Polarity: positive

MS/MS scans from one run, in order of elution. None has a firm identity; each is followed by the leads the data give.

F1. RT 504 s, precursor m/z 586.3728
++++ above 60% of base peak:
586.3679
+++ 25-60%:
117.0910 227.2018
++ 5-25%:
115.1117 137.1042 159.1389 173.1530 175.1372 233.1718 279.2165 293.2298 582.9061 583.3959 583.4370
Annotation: Fragments with one fitting formula: 117.0910 C6H13O2+, 115.1117 C7H15O+.

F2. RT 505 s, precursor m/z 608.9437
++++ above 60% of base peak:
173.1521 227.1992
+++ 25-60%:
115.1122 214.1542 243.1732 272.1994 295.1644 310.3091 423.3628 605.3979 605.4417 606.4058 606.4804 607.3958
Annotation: Fragments with one fitting formula: 115.1122 C7H15O+.

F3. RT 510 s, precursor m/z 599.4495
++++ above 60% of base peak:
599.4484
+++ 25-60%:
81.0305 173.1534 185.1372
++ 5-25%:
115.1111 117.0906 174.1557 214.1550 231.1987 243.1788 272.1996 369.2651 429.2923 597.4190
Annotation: Fragments with one fitting formula: 173.1534 C10H21O2+.

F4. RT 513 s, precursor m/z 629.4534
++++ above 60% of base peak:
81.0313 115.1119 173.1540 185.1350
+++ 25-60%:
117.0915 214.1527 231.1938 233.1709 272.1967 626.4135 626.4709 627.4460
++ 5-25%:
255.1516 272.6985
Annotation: Fragments with one fitting formula: 173.1540 C10H21O2+, 117.0915 C6H13O2+, 115.1119 C7H15O+.

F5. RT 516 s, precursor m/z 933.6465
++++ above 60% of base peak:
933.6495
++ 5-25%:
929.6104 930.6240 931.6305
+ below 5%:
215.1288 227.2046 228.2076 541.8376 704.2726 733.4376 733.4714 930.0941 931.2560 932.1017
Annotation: Best ion formula, uncertain: C48H94NaO15+. This ion alone may not settle the call.

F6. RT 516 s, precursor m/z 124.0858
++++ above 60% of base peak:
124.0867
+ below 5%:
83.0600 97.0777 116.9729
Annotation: The ion is C6H10N3+.

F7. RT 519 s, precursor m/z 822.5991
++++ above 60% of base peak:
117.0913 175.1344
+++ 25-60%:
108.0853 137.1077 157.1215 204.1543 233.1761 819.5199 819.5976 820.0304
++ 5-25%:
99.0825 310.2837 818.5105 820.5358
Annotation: Best ion formula, uncertain: C47H85NO8P+. This scan alone may not settle the call.

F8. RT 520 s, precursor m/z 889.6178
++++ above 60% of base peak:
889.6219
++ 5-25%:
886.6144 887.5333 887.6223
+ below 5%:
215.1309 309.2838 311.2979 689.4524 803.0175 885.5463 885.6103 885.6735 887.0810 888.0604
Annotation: Best ion formula, uncertain: C46H90NaO14+. This scan alone may not settle the call.

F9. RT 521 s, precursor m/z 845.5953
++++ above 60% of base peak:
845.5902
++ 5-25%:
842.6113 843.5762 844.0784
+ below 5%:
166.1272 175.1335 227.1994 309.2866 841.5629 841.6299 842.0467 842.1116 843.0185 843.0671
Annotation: Best ion formula, uncertain: C44H86NaO13+. This scan alone may not settle the call.

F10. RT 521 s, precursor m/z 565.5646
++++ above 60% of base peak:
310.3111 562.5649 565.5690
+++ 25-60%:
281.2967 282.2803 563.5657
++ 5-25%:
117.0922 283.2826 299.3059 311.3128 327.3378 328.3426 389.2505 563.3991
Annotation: The ion is C36H73N2O2+. This scan alone may not settle the call.

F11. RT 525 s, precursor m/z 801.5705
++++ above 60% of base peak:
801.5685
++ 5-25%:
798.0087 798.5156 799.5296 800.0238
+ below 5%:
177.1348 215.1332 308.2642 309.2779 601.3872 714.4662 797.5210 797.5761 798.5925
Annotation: Best ion formula, uncertain: C42H82NaO12+. This scan alone may not settle the call.

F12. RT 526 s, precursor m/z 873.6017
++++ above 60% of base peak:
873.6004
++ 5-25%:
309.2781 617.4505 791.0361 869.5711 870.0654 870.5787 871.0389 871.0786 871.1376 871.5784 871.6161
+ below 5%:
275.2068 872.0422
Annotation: No confident match or formula.

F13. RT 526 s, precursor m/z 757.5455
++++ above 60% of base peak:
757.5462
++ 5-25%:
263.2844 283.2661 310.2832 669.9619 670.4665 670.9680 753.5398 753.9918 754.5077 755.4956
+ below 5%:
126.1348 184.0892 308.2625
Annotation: Best ion formula, uncertain: C40H78NaO11+. This ion alone may not settle the call.

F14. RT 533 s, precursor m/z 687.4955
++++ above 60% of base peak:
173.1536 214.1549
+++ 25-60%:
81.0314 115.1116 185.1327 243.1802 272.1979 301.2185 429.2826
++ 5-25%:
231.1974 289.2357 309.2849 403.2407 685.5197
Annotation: Fragments with one fitting formula: 173.1536 C10H21O2+, 115.1116 C7H15O+.

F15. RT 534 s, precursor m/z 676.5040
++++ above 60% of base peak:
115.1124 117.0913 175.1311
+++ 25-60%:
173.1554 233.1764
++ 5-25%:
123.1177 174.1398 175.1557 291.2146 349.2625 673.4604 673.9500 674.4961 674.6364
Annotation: Fragments with one fitting formula: 117.0913 C6H13O2+.

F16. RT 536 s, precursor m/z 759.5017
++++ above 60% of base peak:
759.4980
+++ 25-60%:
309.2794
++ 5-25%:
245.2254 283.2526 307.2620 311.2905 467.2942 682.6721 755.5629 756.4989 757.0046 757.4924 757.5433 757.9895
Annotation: Best ion formula, uncertain: C42H72NaO10+.

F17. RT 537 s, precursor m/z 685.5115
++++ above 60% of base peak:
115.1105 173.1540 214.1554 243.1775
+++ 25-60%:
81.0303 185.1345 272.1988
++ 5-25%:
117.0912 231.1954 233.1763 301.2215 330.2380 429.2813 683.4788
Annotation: Fragments with one fitting formula: 173.1540 C10H21O2+, 117.0912 C6H13O2+.

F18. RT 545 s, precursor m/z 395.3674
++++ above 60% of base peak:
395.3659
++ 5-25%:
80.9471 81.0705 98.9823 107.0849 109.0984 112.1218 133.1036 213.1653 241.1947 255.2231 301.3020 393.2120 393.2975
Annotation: The ion is C29H47+. This scan alone may not settle the call.

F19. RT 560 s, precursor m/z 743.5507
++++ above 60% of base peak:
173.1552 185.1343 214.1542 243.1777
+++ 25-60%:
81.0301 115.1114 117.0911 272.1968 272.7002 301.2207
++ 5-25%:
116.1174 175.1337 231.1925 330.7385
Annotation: Fragments with one fitting formula: 117.0911 C6H13O2+, 116.1174 C5H14N3+, 115.1114 C7H15O+.

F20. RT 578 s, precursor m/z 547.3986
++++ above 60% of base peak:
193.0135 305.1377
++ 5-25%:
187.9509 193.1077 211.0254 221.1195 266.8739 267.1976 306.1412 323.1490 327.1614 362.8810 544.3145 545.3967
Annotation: Ion C33H55O6+, likely [M+H]+ of C33H54O6; structure open. Likely class: Benzene and substituted derivatives. This scan alone may not settle the call.
Ranked candidates for C33H54O6 [M+H]+: Tris(2-ethylhexyl)trimellitate, CCCCC(CC)COC(=O)c1ccc(C(=O)OCC(CC)CCCC)c(C(=O)OCC(CC)CCCC)c1, p=0.30; trioctyl benzene-1,2,4-tricarboxylate, CCCCCCCCOC(=O)c1ccc(C(=O)OCCCCCCCC)c(C(=O)OCCCCCCCC)c1, p=0.24; not listed, p=0.46
Peak assignments: 193.0135 C9H5O5+; 305.1377 C17H21O5+; 323.1490 C17H23O6+

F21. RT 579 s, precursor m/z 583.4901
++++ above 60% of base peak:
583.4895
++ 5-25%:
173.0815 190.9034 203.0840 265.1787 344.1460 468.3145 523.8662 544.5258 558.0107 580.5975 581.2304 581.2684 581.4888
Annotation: The ion is C33H68NaO6+. This ion alone may not settle the call.

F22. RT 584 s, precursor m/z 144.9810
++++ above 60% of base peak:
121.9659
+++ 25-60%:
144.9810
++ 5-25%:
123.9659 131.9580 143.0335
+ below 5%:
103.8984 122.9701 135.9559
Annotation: Likely inorganic or metal-containing ion.

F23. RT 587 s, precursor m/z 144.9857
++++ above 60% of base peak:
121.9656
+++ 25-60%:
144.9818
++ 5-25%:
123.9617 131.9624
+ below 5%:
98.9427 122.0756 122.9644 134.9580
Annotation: Best ion formula, uncertain: C5H2N2NaS+. Much of the strong signal is not assigned to this ion.

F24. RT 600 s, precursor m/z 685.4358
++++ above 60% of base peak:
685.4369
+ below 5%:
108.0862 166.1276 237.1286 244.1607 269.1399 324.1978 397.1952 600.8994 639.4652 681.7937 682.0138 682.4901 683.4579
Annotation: The ion is C42H63NaO4P+. This ion alone may not settle the call.

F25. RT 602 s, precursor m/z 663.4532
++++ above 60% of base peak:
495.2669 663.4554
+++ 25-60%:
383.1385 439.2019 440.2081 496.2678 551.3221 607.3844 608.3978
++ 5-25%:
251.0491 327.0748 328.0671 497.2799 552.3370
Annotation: [M+H]+ of C42H63O4P, probably Tris(2,4-di-tert-butylphenyl)phosphate, CC(C)(C)c1ccc(OP(=O)(Oc2ccc(C(C)(C)C)cc2C(C)(C)C)Oc2ccc(C(C)(C)C)cc2C(C)(C)C)c(C(C)(C)C)c1. Likely class: Organic phosphoric acids and derivatives.
Ranked candidates for C42H63O4P [M+H]+: Tris(2,4-di-tert-butylphenyl)phosphate, CC(C)(C)c1ccc(OP(=O)(Oc2ccc(C(C)(C)C)cc2C(C)(C)C)Oc2ccc(C(C)(C)C)cc2C(C)(C)C)c(C(C)(C)C)c1, p=0.79; not listed, p=0.21
Peak assignments: 383.1385 C22H24O4P+; 439.2019 C26H32O4P+; 495.2669 C30H40O4P+; 497.2799 C30H42O4P+; 552.3370 C34H49O4P+•; 608.3978 C38H57O4P+•; 663.4554 C42H64O4P+ (precursor)

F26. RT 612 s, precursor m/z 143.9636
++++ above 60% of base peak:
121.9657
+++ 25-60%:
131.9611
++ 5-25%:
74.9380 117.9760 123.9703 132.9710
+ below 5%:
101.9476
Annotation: Likely inorganic or metal-containing ion.

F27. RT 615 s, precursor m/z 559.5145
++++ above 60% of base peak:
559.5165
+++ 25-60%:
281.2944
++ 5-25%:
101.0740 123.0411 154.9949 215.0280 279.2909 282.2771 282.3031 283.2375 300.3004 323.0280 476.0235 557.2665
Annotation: Best ion formula, uncertain: C34H68N2NaO2+. This ion alone may not settle the call.

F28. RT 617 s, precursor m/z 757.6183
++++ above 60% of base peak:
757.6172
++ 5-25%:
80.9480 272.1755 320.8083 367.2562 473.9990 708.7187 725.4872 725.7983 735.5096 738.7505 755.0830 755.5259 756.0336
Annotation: Best ion formula, uncertain: C43H86N2O6P+. This scan alone may not settle the call.

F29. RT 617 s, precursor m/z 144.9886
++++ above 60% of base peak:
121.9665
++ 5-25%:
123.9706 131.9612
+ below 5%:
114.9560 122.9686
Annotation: Likely inorganic or metal-containing ion.
